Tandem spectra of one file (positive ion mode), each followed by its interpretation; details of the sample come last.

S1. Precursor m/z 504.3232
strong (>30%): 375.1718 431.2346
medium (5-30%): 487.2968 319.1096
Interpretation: Tentative composition C29H47NO4P+. Eluted at 5.8 min.
Chance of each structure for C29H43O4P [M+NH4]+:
  CC(C)(C)c1cc2c(c(C(C)(C)C)c1)OP(=O)(O)Oc1c(cc(C(C)(C)C)cc1C(C)(C)C)C2: 0.47
  something else: 0.53
Annotated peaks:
  319.1096 C17H20O4P+
  375.1718 C21H28O4P+
  431.2346 C25H36O4P+
  487.2968 C29H44O4P+

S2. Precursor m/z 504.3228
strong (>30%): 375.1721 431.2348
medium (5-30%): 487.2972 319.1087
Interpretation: Tentative composition C29H47NO4P+. Eluted at 5.9 min.
Chance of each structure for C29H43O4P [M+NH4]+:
  CC(C)(C)c1cc2c(c(C(C)(C)C)c1)OP(=O)(O)Oc1c(cc(C(C)(C)C)cc1C(C)(C)C)C2: 0.47
  something else: 0.53
Annotated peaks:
  319.1087 C17H20O4P+
  375.1721 C21H28O4P+
  431.2348 C25H36O4P+
  487.2972 C29H44O4P+

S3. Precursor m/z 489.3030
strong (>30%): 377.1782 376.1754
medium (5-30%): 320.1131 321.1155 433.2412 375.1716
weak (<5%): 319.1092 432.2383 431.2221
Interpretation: Tentative composition C29H44O4P+. What was isolated is the M+2 isotope of that ion. Eluted at 6.0 min.

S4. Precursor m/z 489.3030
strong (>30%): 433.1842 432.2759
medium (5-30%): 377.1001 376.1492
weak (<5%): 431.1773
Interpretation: Tentative composition C29H44O4P+. What was isolated is the M+2 isotope of that ion. Eluted at 6.0 min.

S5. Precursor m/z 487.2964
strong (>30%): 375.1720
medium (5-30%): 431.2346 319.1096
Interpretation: [M+H]+ of C29H43O4P; best candidate, uncertain: CC(C)(C)c1cc2c(c(C(C)(C)C)c1)OP(=O)(O)Oc1c(cc(C(C)(C)C)cc1C(C)(C)C)C2. Class: Organic phosphoric acids and derivatives. Eluted at 6.1 min.
Chance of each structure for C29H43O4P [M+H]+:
  CC(C)(C)c1cc2c(c(C(C)(C)C)c1)OP(=O)(O)Oc1c(cc(C(C)(C)C)cc1C(C)(C)C)C2: 0.53
  CC(C)(C)c1ccc2c(C(C)(C)C)c1Cc1c(C(C)(C)C)ccc(c1C(C)(C)C)OP(=O)(O)O2: 0.04
  COP1(=O)Oc2c(cc(C(C)(C)C)cc2C(C)(C)C)-c2cc(C(C)(C)C)cc(C(C)(C)C)c2O1: 0.04
  CC(C)(C)c1cc2c(c(C(C)(C)C)c1)Cc1c(cc(C(C)(C)C)cc1C(C)(C)C)OP(=O)(O)O2: 0.04
  something else: 0.35
Annotated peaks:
  319.1096 C17H20O4P+
  375.1720 C21H28O4P+
  431.2346 C25H36O4P+

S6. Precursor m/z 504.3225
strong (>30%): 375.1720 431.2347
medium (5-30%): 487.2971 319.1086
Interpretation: Tentative composition C29H47NO4P+. Eluted at 6.1 min.
Chance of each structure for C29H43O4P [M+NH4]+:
  CC(C)(C)c1cc2c(c(C(C)(C)C)c1)OP(=O)(O)Oc1c(cc(C(C)(C)C)cc1C(C)(C)C)C2: 0.47
  something else: 0.53
Annotated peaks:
  319.1086 C17H20O4P+
  375.1720 C21H28O4P+
  431.2347 C25H36O4P+
  487.2971 C29H44O4P+

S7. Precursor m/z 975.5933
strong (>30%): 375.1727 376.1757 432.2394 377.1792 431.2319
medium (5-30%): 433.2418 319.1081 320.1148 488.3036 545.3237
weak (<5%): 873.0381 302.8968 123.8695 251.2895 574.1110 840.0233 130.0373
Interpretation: Tentative composition C58H87O8P2+. What was isolated is the M+2 isotope of that ion. Eluted at 6.1 min.

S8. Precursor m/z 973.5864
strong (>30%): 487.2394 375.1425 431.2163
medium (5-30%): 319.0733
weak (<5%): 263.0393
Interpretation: Tentative composition C58H87O8P2+. This scan alone may not settle the call. Eluted at 6.2 min.
Chance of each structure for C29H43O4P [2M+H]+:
  CC(C)(C)c1cc2c(c(C(C)(C)C)c1)OP(=O)(O)Oc1c(cc(C(C)(C)C)cc1C(C)(C)C)C2: 0.30
  something else: 0.70
Annotated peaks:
  319.0733 C16H16O5P+

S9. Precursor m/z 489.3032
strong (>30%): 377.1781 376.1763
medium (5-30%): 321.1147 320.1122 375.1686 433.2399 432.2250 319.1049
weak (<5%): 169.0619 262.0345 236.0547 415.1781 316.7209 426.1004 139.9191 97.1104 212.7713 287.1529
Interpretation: Tentative composition C29H44O4P+. What was isolated is the M+2 isotope of that ion. Eluted at 6.2 min.

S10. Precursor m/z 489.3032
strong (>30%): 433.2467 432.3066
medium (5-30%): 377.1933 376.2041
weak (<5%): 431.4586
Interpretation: Tentative composition C29H44O4P+. What was isolated is the M+2 isotope of that ion. Eluted at 6.2 min.

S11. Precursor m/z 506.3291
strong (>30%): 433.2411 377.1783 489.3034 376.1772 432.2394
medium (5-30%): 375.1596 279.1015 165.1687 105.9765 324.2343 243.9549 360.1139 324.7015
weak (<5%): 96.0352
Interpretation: Neutral losses: NH3 to 489.3034. Tentative formulas, best first: C29H48NO4S+ (48% of fragment height). Under C29H48NO4S+: assigned ions: 489.3034 C29H45O4S+, 433.2411 C25H37O4S+, 377.1783 C21H29O4S+, 324.2343 C19H34NOS+. Eluted at 6.2 min.

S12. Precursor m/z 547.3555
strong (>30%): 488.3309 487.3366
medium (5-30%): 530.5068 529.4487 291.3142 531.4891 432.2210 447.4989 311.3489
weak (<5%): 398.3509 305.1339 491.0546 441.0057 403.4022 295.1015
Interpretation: Neutral losses: C2H4O2 to 487.3366. Tentative formulas, best first: C31H51N2O4S+ (47% of fragment height). Eluted at 6.2 min.

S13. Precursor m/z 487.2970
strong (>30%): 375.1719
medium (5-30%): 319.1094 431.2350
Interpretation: [M+H]+ of C29H43O4P; best candidate, uncertain: CC(C)(C)c1cc2c(c(C(C)(C)C)c1)OP(=O)(O)Oc1c(cc(C(C)(C)C)cc1C(C)(C)C)C2. Class: Organic phosphoric acids and derivatives. Eluted at 6.2 min.
Chance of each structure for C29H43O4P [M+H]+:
  CC(C)(C)c1cc2c(c(C(C)(C)C)c1)OP(=O)(O)Oc1c(cc(C(C)(C)C)cc1C(C)(C)C)C2: 0.54
  CC(C)(C)c1ccc2c(C(C)(C)C)c1Cc1c(C(C)(C)C)ccc(c1C(C)(C)C)OP(=O)(O)O2: 0.04
  COP1(=O)Oc2c(cc(C(C)(C)C)cc2C(C)(C)C)-c2cc(C(C)(C)C)cc(C(C)(C)C)c2O1: 0.04
  CC(C)(C)c1cc2c(c(C(C)(C)C)c1)Cc1c(cc(C(C)(C)C)cc1C(C)(C)C)OP(=O)(O)O2: 0.04
  something else: 0.34
Annotated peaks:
  319.1094 C17H20O4P+
  375.1719 C21H28O4P+
  431.2350 C25H36O4P+

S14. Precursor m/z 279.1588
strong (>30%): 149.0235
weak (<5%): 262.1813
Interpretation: Ion C16H23O4+, likely [M+H]+ of C16H22O4; structure open. Class: Benzene and substituted derivatives. This scan alone may not settle the call. Eluted at 6.3 min.
Chance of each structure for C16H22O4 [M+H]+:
  Dibutyl phthalate, CCCCOC(=O)c1ccccc1C(=O)OCCCC: 0.25
  Diisobutyl phthalate, CC(C)COC(=O)c1ccccc1C(=O)OCC(C)C: 0.06
  Octyl hydrogen phthalate, CCCCCCCCOC(=O)c1ccccc1C(=O)O: 0.05
  something else: 0.64
Annotated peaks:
  149.0235 C8H5O3+

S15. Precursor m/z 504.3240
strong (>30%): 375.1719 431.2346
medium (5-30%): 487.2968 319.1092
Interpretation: Tentative composition C29H47NO4P+. Eluted at 6.4 min.
Chance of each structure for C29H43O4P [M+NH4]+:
  CC(C)(C)c1cc2c(c(C(C)(C)C)c1)OP(=O)(O)Oc1c(cc(C(C)(C)C)cc1C(C)(C)C)C2: 0.47
  something else: 0.53
Annotated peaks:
  319.1092 C17H20O4P+
  375.1719 C21H28O4P+
  431.2346 C25H36O4P+
  487.2968 C29H44O4P+

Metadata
Organism or sample type: Homo sapiens
Mass spectrometer: LTQ Orbitrap Velos
Time: 48 h post infection
Strain: Huh7 cell line
Material: cultured cells (lipid extract)
Treatment: mock infection
Method: positive ion mode lipidomics, LC-MS/MS
Data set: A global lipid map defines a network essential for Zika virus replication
Keywords: lipidomics, Zika virus
